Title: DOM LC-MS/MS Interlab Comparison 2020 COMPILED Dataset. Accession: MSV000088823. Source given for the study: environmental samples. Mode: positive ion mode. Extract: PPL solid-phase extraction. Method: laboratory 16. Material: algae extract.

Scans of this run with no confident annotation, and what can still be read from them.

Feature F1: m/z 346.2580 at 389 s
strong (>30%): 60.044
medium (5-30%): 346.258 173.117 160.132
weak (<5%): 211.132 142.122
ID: Ion formula C18H36NO5+; adduct and structure open. This scan alone may not settle the call.
Peak formulas, by exact mass: 346.258: C18H36NO5+ (precursor); 173.117: C9H17O3+ (loss of C9H19NO2); 160.132: C8H18NO2+ (loss of C10H18O3)

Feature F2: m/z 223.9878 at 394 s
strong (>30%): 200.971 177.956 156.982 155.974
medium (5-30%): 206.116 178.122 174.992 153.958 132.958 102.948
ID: Reads as inorganic or metal-containing ion.

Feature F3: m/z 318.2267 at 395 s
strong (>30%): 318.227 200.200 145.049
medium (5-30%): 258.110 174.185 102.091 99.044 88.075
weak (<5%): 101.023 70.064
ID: Best ion formula, uncertain: C16H32NO5+.
Possible structures for C16H31NO5 [M+H]+ (probability): CCCCCCCCN(CCO)CCOC(=O)CCC(=O)O (in silico): 16%; not listed: 84%
Peak formulas, by exact mass: 318.227: C16H32NO5+ (precursor); 200.200: C12H26NO+ (loss of C4H6O4); 174.185: C10H24NO+ (loss of C6H8O4); 145.049: C6H9O4+ (loss of C10H23NO); 102.091: C5H12NO+; 101.023: C4H5O3+; 99.044: C5H7O2+; 88.075: C4H10NO+; 70.064: C4H8N+

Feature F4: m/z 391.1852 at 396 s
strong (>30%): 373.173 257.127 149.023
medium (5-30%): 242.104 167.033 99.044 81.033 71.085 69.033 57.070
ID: By mass alone: 99.044 C5H7O2+, 81.033 C5H5O+, 71.085 C5H11+, 69.033 C4H5O+, 57.070 C4H9+. No confident formula. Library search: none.

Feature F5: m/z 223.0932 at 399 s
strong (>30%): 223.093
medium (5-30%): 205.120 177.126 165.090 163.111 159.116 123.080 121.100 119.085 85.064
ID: Likely formula C10H16O4 ([M+Na]+, ion C10H16NaO4+).
Peak formulas, by exact mass: 223.093: C10H16NaO4+ (precursor); 165.090: C10H13O2+ (loss of H3NaO2); 123.080: C8H11O+ (loss of C2H5NaO3); 121.100: C9H13+ (loss of CH3NaO4); 119.085: C9H11+ (loss of CH5NaO4); 85.064: C5H9O+ (loss of C5H7NaO3)

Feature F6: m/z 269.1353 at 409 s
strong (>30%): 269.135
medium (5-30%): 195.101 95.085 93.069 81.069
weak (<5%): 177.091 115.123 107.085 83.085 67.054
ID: Best ion formula, uncertain: C12H22NaO5+. Another ion of the same compound would help confirm this.
Peak formulas, by exact mass: 269.135: C12H22NaO5+ (precursor); 195.101: C11H15O3+ (loss of CH7NaO2); 177.091: C11H13O2+ (loss of CH9NaO3); 107.085: C8H11+ (loss of C4H11NaO5); 95.085: C7H11+ (loss of C5H11NaO5); 93.069: C7H9+ (loss of C5H13NaO5); 83.085: C6H11+ (loss of C6H11NaO5); 81.069: C6H9+ (loss of C6H13NaO5); 67.054: C5H7+

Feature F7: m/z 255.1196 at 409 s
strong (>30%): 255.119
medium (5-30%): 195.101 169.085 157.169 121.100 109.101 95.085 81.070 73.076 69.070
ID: Likely formula C11H20O5 ([M+Na]+, ion C11H20NaO5+). Another ion of the same compound would help confirm this.
Peak formulas, by exact mass: 255.119: C11H20NaO5+ (precursor); 195.101: C11H15O3+ (loss of H5NaO2); 169.085: C9H13O3+ (loss of C2H7NaO2); 121.100: C9H13+ (loss of C2H7NaO5); 109.101: C8H13+ (loss of C3H7NaO5); 95.085: C7H11+ (loss of C4H9NaO5); 81.070: C6H9+ (loss of C5H11NaO5); 69.070: C5H9+ (loss of C6H11NaO5)

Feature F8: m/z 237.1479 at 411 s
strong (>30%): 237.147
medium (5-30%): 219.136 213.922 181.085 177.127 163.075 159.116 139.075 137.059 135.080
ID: Likely formula C14H20O3 ([M+H]+, ion C14H21O3+).
Peak formulas, by exact mass: 237.147: C14H21O3+ (precursor); 219.136: C14H19O2+ (loss of H2O); 181.085: C10H13O3+ (loss of C4H8); 177.127: C12H17O+ (loss of C2H4O2); 163.075: C10H11O2+ (loss of C4H10O); 159.116: C12H15+ (loss of C2H6O3); 139.075: C8H11O2+ (loss of C6H10O); 137.059: C8H9O2+ (loss of C6H12O); 135.080: C9H11O+ (loss of C5H10O2)

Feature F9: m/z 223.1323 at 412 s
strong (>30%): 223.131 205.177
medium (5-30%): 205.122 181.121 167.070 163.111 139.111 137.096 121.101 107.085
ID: Ion formula C13H19O3+; adduct and structure open.

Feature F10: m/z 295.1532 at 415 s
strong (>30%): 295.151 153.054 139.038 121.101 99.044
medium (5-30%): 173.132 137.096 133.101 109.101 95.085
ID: Precursor loses C6H10O5 to 133.101. By mass alone: 173.132 C13H17+, 153.054 C8H9O3+, 139.038 C7H7O3+, 137.096 C9H13O+, 133.101 C10H13+, 121.101 C9H13+, 109.101 C8H13+, 99.044 C5H7O2+, 95.085 C7H11+. No confident formula. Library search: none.

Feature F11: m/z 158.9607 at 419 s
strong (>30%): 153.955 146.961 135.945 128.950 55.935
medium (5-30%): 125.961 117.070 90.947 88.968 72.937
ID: Reads as inorganic or metal-containing ion.

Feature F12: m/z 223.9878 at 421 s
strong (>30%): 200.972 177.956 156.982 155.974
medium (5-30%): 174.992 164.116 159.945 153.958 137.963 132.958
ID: Reads as inorganic or metal-containing ion.

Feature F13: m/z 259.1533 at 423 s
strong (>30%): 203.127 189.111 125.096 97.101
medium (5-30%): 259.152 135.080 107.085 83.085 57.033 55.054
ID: Likely formula C13H22O5 ([M+H]+, ion C13H23O5+).
Peak formulas, by exact mass: 259.152: C13H23O5+ (precursor); 203.127: C10H19O4+ (loss of C3H4O); 189.111: C9H17O4+ (loss of C4H6O); 135.080: C9H11O+ (loss of C4H12O4); 125.096: C8H13O+ (loss of C5H10O4); 107.085: C8H11+ (loss of C5H12O5); 97.101: C7H13+ (loss of C6H10O5); 83.085: C6H11+ (loss of C7H12O5); 57.033: C3H5O+; 55.054: C4H7+

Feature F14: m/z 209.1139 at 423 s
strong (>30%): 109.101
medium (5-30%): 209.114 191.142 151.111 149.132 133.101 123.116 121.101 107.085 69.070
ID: Best ion formula, uncertain: C10H18NaO3+. This scan alone may not settle the call.
Peak formulas, by exact mass: 209.114: C10H18NaO3+ (precursor); 151.111: C10H15O+ (loss of H3NaO2); 133.101: C10H13+ (loss of H5NaO3); 123.116: C9H15+ (loss of CH3NaO3); 121.101: C9H13+ (loss of CH5NaO3); 109.101: C8H13+ (loss of C2H5NaO3); 107.085: C8H11+ (loss of C2H7NaO3); 69.070: C5H9+ (loss of C5H9NaO3)

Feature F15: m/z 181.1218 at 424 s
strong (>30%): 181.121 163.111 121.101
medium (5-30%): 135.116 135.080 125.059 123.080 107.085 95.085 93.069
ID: [M+H]+ of C11H16O2, probably Dihydroactinidiolide, CC1(C)CCCC2(C)OC(=O)C=C12.
Possible structures for C11H16O2 [M+H]+ (probability): Dihydroactinidiolide, CC1(C)CCCC2(C)OC(=O)C=C12: 80%; not listed: 20%
Peak formulas, by exact mass: 181.121: C11H17O2+ (precursor); 163.111: C11H15O+ (loss of H2O); 135.116: C10H15+ (loss of CH2O2); 135.080: C9H11O+ (loss of C2H6O); 125.059: C7H9O2+ (loss of C4H8); 123.080: C8H11O+ (loss of C3H6O); 121.101: C9H13+ (loss of C2H4O2); 107.085: C8H11+ (loss of C3H6O2); 95.085: C7H11+ (loss of C4H6O2); 93.069: C7H9+ (loss of C4H8O2)

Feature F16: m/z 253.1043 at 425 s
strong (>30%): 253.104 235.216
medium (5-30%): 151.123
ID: Best ion formula, uncertain: C11H18NaO5+. This scan alone may not settle the call.

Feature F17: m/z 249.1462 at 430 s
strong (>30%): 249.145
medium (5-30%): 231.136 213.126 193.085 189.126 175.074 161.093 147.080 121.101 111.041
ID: Precursor loses H2O to 231.136. By mass alone: 121.101 C9H13+. No confident formula. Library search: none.

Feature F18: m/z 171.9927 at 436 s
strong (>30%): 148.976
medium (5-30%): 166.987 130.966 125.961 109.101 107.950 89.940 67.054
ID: Reads as inorganic or metal-containing ion.

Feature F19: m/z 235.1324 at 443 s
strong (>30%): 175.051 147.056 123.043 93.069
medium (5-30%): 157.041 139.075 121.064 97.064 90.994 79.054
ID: Ion formula C14H19O3+; adduct and structure open.
Peak formulas, by exact mass: 139.075: C8H11O2+ (loss of C6H8O); 123.043: C7H7O2+ (loss of C7H12O); 121.064: C8H9O+ (loss of C6H10O2); 97.064: C6H9O+ (loss of C8H10O2); 93.069: C7H9+ (loss of C7H10O3); 79.054: C6H7+ (loss of C8H12O3)

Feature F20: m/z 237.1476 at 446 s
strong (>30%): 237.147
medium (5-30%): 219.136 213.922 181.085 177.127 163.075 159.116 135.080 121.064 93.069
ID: Likely formula C14H20O3 ([M+H]+, ion C14H21O3+).
Peak formulas, by exact mass: 237.147: C14H21O3+ (precursor); 181.085: C10H13O3+ (loss of C4H8); 177.127: C12H17O+ (loss of C2H4O2); 163.075: C10H11O2+ (loss of C4H10O); 159.116: C12H15+ (loss of C2H6O3); 135.080: C9H11O+ (loss of C5H10O2); 121.064: C8H9O+ (loss of C6H12O2); 93.069: C7H9+ (loss of C7H12O3)

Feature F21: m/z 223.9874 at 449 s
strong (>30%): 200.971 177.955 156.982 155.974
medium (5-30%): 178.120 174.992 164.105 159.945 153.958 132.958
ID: Reads as inorganic or metal-containing ion.

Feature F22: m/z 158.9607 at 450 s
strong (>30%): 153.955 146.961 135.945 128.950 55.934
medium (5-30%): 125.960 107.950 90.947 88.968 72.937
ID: Reads as inorganic or metal-containing ion.

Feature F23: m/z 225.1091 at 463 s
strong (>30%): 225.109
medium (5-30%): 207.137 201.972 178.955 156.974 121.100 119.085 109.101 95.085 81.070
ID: Best ion formula, uncertain: C10H18NaO4+. This scan alone may not settle the call.
Peak formulas, by exact mass: 225.109: C10H18NaO4+ (precursor); 121.100: C9H13+ (loss of CH5NaO4); 119.085: C9H11+ (loss of CH7NaO4); 109.101: C8H13+ (loss of C2H5NaO4); 95.085: C7H11+ (loss of C3H7NaO4); 81.070: C6H9+ (loss of C4H9NaO4)

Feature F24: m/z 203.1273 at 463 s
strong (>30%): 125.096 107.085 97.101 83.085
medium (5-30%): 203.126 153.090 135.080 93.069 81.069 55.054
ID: [M+H]+ of C10H18O4; best candidate, uncertain: COC(=O)CCCCCCCC(=O)O.
Possible structures for C10H18O4 [M+H]+ (probability): COC(=O)CCCCCCCC(=O)O: 64%; Sebacic acid, O=C(O)CCCCCCCCC(=O)O: 9%; not listed: 27%
Peak formulas, by exact mass: 203.126: C10H19O4+ (precursor); 153.090: C9H13O2+ (loss of CH6O2); 135.080: C9H11O+ (loss of CH8O3); 125.096: C8H13O+ (loss of C2H6O3); 107.085: C8H11+ (loss of C2H8O4); 97.101: C7H13+ (loss of C3H6O4); 93.069: C7H9+ (loss of C3H10O4); 83.085: C6H11+ (loss of C4H8O4); 81.069: C6H9+ (loss of C4H10O4); 55.054: C4H7+ (loss of C6H12O4)

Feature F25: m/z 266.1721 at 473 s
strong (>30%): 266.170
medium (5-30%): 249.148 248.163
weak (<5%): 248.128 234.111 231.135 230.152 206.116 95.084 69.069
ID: Precursor loses H2O + NH3 to 231.135, 2 H2O to 230.152. By mass alone: 69.069 C5H9+. No confident formula. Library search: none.

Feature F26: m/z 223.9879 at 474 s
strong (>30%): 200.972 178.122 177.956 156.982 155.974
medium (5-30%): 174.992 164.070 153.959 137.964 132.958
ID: Reads as inorganic or metal-containing ion.

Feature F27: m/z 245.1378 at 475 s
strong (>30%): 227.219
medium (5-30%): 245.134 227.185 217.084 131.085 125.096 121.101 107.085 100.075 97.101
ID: Ion formula C12H21O5+; adduct and structure open. This scan alone may not settle the call. Some main peaks are unassigned, so the spectrum may be mixed.

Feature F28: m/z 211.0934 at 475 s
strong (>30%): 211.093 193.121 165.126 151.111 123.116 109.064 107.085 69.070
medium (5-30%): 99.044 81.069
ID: Best ion formula, uncertain: C9H16NaO4+. This scan alone may not settle the call.
Peak formulas, by exact mass: 211.093: C9H16NaO4+ (precursor); 109.064: C7H9O+ (loss of C2H7NaO3); 107.085: C8H11+ (loss of CH5NaO4); 99.044: C5H7O2+ (loss of C4H9NaO2); 81.069: C6H9+ (loss of C3H7NaO4); 69.070: C5H9+ (loss of C4H7NaO4)

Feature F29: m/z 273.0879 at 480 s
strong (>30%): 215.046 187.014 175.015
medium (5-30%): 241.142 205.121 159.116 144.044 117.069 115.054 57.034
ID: Best ion formula, uncertain: C12H18O5P+. This scan alone may not settle the call.
Peak formulas, by exact mass: 215.046: C9H12O4P+ (loss of C3H6O); 187.014: C7H8O4P+ (loss of C5H10O); 175.015: C6H8O4P+ (loss of C6H10O); 117.069: C9H9+ (loss of C3H9O5P); 115.054: C9H7+ (loss of C3H11O5P); 57.034: C3H5O+

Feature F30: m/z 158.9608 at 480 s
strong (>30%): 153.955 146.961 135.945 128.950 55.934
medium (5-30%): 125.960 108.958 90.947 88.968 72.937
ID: Reads as inorganic or metal-containing ion.

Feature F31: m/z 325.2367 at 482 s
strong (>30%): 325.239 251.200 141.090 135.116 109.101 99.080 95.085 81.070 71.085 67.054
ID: Tentatively the lipid MG 16:2;O (C19H34O5, [M+H-H2O]+).
Peak formulas, by exact mass: 325.239: C19H33O4+ (precursor); 251.200: C16H27O2+ (loss of C3H6O2); 141.090: C8H13O2+ (loss of C11H20O2); 135.116: C10H15+ (loss of C9H18O4); 109.101: C8H13+; 99.080: C6H11O+; 95.085: C7H11+; 81.070: C6H9+; 71.085: C5H11+; 67.054: C5H7+

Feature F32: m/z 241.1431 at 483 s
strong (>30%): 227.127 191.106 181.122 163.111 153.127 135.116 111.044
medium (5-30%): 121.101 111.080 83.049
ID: Likely formula C13H20O4 ([M+H]+, ion C13H21O4+).
Possible structures for C13H20O4 [M+H]+ (probability): methyl 7-(3-hydroxy-5-oxocyclopenten-1-yl)heptanoate, COC(=O)CCCCCCC1=CC(O)CC1=O: 9%; methyl 7-(2,5-dioxocyclopentyl)heptanoate, COC(=O)CCCCCCC1C(=O)CCC1=O: 9%; methyl 7-(2-methyl-5-oxo-2H-furan-4-yl)heptanoate, COC(=O)CCCCCCC1=CC(C)OC1=O: 4%; methyl 7-(4-hydroxy-5-oxocyclopenten-1-yl)heptanoate, COC(=O)CCCCCCC1=CCC(O)C1=O: 4%; not listed: 74%
Peak formulas, by exact mass: 227.127: C12H19O4+ (loss of CH2); 191.106: C12H15O2+ (loss of CH6O2); 181.122: C11H17O2+ (loss of C2H4O2); 163.111: C11H15O+ (loss of C2H6O3); 153.127: C10H17O+ (loss of C3H4O3); 135.116: C10H15+ (loss of C3H6O4); 121.101: C9H13+ (loss of C4H8O4); 111.080: C7H11O+ (loss of C6H10O3); 111.044: C6H7O2+ (loss of C7H14O2); 83.049: C5H7O+ (loss of C8H14O3)

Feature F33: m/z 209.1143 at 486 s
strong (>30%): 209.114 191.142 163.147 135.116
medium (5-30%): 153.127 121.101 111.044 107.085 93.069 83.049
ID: Best ion formula, uncertain: C10H18NaO3+. This scan alone may not settle the call.
Peak formulas, by exact mass: 209.114: C10H18NaO3+ (precursor); 135.116: C10H15+ (loss of H3NaO3); 121.101: C9H13+ (loss of CH5NaO3); 111.044: C6H7O2+ (loss of C4H11NaO); 107.085: C8H11+ (loss of C2H7NaO3); 93.069: C7H9+ (loss of C3H9NaO3); 83.049: C5H7O+ (loss of C5H11NaO2)

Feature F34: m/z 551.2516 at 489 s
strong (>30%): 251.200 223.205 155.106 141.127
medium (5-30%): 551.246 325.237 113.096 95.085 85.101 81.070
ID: By mass alone: 155.106 C9H15O2+, 141.127 C9H17O+, 113.096 C7H13O+, 95.085 C7H11+, 85.101 C6H13+, 81.070 C6H9+. Tentative formulas, best first: C25H43O11S+ 0.10. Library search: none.
